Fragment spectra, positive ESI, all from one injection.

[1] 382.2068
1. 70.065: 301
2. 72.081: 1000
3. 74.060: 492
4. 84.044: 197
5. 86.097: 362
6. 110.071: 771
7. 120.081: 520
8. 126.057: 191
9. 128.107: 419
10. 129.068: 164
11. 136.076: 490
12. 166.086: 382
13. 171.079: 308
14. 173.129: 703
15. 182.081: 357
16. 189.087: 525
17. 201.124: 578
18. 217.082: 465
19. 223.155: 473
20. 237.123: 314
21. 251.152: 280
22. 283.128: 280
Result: By mass alone: 120.081 C8H10N+, 86.097 C5H12N+, 84.044 C4H6NO+, 74.060 C3H8NO+, 72.081 C4H10N+, 70.065 C4H8N+. Eluted at 1.5 min.

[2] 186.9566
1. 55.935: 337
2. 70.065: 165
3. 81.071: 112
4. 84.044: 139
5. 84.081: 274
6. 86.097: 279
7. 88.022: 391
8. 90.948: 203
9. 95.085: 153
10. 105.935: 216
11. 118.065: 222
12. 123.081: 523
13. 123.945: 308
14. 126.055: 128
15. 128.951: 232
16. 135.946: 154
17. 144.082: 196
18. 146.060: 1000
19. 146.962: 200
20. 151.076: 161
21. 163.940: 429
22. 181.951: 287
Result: Likely iron adduct ion: FeC4H5NO4+. This scan alone may not settle the call. Eluted at 1.5 min.

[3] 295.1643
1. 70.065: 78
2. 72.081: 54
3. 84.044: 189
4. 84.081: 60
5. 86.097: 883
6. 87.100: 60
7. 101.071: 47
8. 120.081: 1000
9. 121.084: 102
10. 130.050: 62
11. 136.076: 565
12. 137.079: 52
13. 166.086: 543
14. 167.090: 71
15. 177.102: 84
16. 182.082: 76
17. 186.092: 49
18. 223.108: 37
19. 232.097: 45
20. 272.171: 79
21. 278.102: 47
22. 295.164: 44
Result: Likely H-Tyr-Leu-OH, CC(C)CC(NC(=O)C(N)Cc1ccc(O)cc1)C(=O)O or a close isomer (C15H22N2O4, [M+H]+). Class: Carboxylic acids and derivatives. Eluted at 1.5 min.
Peaks:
  m/z 295.164 C15H23N2O4+ precursor
  m/z 232.097 C13H14NO3+ loss of C2H9NO
  m/z 186.092 C12H12NO+
  m/z 182.082 C9H12NO3+
  m/z 177.102 C10H13N2O+
  m/z 166.086 C9H12NO2+
  m/z 136.076 C8H10NO+
  m/z 130.050 C5H8NO3+
  m/z 120.081 C8H10N+
  m/z 101.071 C4H9N2O+
  m/z 86.097 C5H12N+
  m/z 84.081 C5H10N+
  m/z 84.044 C4H6NO+
  m/z 72.081 C4H10N+
  m/z 70.065 C4H8N+

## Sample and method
Organism or sample type: Mus musculus
Instrument: Q-Exactive
Preparation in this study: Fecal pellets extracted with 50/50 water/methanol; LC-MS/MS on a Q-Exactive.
Time: collection 5
Cage: 12
Latitude and longitude as deposited: 32.84 N, 117.26 W
Extract: 50/50 water/methanol
Material: feces
Dose: 4 weeks
Medium: high-fat diet
Genotype: LDLR knockout
Setting: On counter
Treatment: room air control
Project: Mouse Fecal Metabolites
Accession: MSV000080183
